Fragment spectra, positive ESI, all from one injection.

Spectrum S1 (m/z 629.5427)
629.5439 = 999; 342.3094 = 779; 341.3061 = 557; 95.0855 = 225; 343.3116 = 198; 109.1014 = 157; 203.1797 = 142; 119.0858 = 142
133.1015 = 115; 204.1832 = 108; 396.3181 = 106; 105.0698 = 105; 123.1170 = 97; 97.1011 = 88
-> Ion formula probably C41H71O4+. The selected precursor is its M+2 isotope peak. Estimated probability 0.82. RT = 16.9 min

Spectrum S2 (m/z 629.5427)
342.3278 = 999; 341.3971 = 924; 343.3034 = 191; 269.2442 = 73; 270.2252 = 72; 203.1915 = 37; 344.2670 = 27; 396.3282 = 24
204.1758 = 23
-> Ion formula probably C41H71O4+. The selected precursor is its M+2 isotope peak. RT = 16.9 min

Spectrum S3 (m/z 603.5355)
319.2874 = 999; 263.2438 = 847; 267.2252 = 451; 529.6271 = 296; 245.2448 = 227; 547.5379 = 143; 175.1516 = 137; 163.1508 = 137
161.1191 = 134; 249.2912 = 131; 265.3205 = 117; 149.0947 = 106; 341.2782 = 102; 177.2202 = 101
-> Ion formula probably C39H71O4+. RT = 17.1 min

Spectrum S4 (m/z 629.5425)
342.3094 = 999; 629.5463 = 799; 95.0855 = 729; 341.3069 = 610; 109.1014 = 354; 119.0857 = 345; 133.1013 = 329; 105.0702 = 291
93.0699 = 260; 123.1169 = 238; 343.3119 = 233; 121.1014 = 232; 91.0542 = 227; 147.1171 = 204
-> Ion formula probably C41H71O4+. The selected precursor is its M+2 isotope peak. Estimated probability 0.83. RT = 17.2 min

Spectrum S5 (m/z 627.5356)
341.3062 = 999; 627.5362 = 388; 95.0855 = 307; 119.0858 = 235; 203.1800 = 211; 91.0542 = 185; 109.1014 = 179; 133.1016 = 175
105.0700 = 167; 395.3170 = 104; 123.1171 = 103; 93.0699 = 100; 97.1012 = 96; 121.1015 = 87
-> Ion formula probably C41H71O4+. RT = 17.2 min.
Annotated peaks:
- 627.5362 C41H71O4+ precursor
- 395.3170 C24H43O4+
- 341.3062 C21H41O3+
- 203.1800 C15H23+
- 133.1016 C10H13+
- 123.1171 C9H15+
- 121.1015 C9H13+
- 119.0858 C9H11+
- 109.1014 C8H13+
- 105.0700 C8H9+
- 97.1012 C7H13+
- 95.0855 C7H11+
- 93.0699 C7H9+
- 91.0542 C7H7+

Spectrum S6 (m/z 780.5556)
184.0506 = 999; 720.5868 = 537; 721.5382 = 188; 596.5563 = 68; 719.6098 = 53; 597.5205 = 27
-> Ion formula probably C44H79NO8P+. This scan alone may not settle the call. Estimated probability 0.85. RT = 17.2 min

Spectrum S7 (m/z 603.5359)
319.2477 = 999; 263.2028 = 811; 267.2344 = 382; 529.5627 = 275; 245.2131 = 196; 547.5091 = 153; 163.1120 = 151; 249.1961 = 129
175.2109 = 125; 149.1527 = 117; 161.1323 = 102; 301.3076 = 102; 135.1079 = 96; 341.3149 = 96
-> Ion formula probably C39H71O4+. RT = 17.2 min

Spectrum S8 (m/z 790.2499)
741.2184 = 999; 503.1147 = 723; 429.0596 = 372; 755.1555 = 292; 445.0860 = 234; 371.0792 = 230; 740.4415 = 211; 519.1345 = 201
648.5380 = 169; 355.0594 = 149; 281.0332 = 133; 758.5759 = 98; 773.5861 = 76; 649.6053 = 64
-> Likely siloxane background ion. This scan alone may not settle the call. Estimated probability 0.93. RT = 17.3 min

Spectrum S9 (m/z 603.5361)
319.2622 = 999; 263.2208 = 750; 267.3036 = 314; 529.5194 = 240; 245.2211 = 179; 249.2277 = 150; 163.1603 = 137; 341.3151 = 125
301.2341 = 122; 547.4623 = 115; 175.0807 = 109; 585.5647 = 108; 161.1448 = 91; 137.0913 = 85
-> Composition C39H71O4+; not identified further. RT = 17.4 min

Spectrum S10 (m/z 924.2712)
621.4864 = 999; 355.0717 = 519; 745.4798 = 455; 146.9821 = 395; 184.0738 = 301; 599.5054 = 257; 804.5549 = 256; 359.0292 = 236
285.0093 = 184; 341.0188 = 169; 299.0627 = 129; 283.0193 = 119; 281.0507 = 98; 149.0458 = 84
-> Likely siloxane background ion. Estimated probability 0.95. RT = 17.6 min

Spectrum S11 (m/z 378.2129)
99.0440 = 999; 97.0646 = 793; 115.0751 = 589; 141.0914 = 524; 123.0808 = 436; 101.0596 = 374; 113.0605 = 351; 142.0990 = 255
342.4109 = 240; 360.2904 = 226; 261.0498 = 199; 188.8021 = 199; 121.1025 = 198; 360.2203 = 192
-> Ion formula probably C17H32NO8+. This scan alone may not settle the call. Estimated probability 0.74. RT = 17.7 min.
Annotated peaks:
- 141.0914 C8H13O2+
- 123.0808 C8H11O+
- 115.0751 C6H11O2+
- 113.0605 C6H9O2+
- 101.0596 C5H9O2+
- 99.0440 C5H7O2+
- 97.0646 C6H9O+

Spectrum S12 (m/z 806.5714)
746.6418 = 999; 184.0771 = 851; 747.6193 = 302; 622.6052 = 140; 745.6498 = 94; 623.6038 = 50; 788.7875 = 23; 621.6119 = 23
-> Ion formula probably C46H81NO8P+. This scan alone may not settle the call. Much of the strong signal is not assigned to this ion. RT = 17.8 min

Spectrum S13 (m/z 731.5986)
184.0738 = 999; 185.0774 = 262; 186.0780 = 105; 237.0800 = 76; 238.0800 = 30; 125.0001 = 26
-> A weak lead: SM 36:2;O2, C41H81N2O6P, [M+H]+. The selected precursor is its M+2 isotope peak. Estimated probability 0.52. RT = 18.6 min

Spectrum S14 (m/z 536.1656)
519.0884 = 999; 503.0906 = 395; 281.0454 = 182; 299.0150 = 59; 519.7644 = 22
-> Likely siloxane background ion. This scan alone may not settle the call. Estimated probability 0.93. RT = 18.7 min

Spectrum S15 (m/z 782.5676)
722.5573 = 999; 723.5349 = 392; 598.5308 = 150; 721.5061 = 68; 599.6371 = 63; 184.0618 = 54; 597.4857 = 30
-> Ion formula probably C42H82NNaO8P+. RT = 19.0 min

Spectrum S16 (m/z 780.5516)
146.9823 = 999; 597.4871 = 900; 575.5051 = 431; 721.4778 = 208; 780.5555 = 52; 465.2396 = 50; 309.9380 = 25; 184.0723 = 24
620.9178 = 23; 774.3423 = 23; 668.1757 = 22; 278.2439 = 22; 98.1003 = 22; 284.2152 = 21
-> Likely formula C42H80NO8P ([M+Na]+, ion C42H80NNaO8P+). Estimated probability 0.83. RT = 19.0 min.
Annotated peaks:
- 780.5555 C42H80NNaO8P+ precursor
- 721.4778 C39H71NaO8P+
- 575.5051 C37H67O4+
- 465.2396 C23H39NaO6P+
- 146.9823 C2H5NaO4P+

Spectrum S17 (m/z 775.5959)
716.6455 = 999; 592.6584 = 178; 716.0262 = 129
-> Ion formula probably C42H84N2O8P+. This scan alone may not settle the call. Much of the strong signal is not assigned to this ion. RT = 19.3 min

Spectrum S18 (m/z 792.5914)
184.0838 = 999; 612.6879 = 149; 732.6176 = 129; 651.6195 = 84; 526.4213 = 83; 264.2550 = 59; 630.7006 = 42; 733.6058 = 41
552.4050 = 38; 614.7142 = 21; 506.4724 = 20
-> Ion formula probably C46H83NO7P+. Much of the strong signal is not assigned to this ion. RT = 19.7 min

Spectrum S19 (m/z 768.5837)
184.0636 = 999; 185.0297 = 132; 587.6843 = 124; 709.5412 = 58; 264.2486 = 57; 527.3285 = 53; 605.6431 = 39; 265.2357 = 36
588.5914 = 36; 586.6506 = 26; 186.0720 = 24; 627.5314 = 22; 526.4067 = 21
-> Ion formula probably C44H81NO7P+. The selected precursor is its M+2 isotope peak. RT = 19.8 min

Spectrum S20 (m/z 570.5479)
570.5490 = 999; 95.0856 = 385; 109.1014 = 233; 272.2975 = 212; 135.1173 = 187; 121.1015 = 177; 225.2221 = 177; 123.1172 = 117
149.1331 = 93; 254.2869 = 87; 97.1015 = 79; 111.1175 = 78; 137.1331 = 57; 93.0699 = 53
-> By mass alone: 149.1331 C11H17+, 137.1331 C10H17+, 135.1173 C10H15+, 123.1172 C9H15+, 121.1015 C9H13+, 111.1175 C8H15+, 109.1014 C8H13+, 97.1015 C7H13+, 95.0856 C7H11+, 93.0699 C7H9+. RT = 19.8 min

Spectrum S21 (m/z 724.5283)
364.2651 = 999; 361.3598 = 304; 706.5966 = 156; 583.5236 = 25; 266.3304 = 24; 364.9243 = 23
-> Ion formula probably C41H75NO7P+. Estimated probability 0.85. RT = 20.1 min.
Annotated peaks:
- 364.2651 C25H34NO+

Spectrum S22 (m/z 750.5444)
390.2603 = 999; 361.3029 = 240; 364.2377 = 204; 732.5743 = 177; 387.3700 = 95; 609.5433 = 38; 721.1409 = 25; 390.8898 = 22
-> Ion formula probably C43H77NO7P+. RT = 20.3 min

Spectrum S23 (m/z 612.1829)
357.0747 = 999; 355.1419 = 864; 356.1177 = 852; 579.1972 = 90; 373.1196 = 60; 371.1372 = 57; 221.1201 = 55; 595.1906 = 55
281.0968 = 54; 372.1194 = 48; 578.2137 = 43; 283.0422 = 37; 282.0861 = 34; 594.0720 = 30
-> Tentative formulas, best first: C29H30N3O12+ (score 0.12, explains 83%). RT = 20.4 min

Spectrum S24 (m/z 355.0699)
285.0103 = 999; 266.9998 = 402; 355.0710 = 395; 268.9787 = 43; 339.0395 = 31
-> Likely siloxane background ion. Estimated probability 0.95. RT = 20.5 min

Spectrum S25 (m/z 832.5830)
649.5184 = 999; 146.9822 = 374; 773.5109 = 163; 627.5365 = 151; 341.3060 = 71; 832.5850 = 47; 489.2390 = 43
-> A weak lead: PC 38:4, C46H84NO8P, [M+Na]+. Estimated probability 0.50. RT = 20.6 min.
Annotated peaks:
- 832.5850 C46H84NNaO8P+ precursor
- 773.5109 C43H75NaO8P+
- 489.2390 C25H39NaO6P+
- 341.3060 C21H41O3+
- 146.9822 C2H5NaO4P+

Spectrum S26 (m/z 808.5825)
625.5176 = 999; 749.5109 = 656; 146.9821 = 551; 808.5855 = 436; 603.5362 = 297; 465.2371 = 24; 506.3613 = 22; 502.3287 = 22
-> Ion formula probably C44H84NNaO8P+. Estimated probability 0.64. RT = 20.8 min.
Annotated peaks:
- 808.5855 C44H84NNaO8P+ precursor
- 749.5109 C41H75NaO8P+
- 146.9821 C2H5NaO4P+

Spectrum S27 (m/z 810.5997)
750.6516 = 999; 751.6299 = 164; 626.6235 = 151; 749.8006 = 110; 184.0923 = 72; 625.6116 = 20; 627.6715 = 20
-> Ion formula probably C46H85NO8P+. Much of the strong signal is not assigned to this ion. RT = 20.8 min

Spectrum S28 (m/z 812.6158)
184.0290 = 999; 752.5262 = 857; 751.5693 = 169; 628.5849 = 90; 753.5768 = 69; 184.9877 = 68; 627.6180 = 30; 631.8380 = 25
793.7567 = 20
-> Composition C46H87NO8P+; not identified further. This scan alone may not settle the call. RT = 20.9 min

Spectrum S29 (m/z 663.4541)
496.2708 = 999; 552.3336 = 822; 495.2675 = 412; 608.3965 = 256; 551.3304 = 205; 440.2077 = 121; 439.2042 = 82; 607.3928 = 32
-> Likely Tris(2,4-di-tert-butylphenyl)phosphate, CC(C)(C)c1ccc(OP(=O)(Oc2ccc(C(C)(C)C)cc2C(C)(C)C)Oc2ccc(C(C)(C)C)cc2C(C)(C)C)c(C(C)(C)C)c1 (C42H63O4P, [M+H]+). RT = 21.1 min

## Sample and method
Sample origin: Homo sapiens
MS platform: LTQ Velos ETD
This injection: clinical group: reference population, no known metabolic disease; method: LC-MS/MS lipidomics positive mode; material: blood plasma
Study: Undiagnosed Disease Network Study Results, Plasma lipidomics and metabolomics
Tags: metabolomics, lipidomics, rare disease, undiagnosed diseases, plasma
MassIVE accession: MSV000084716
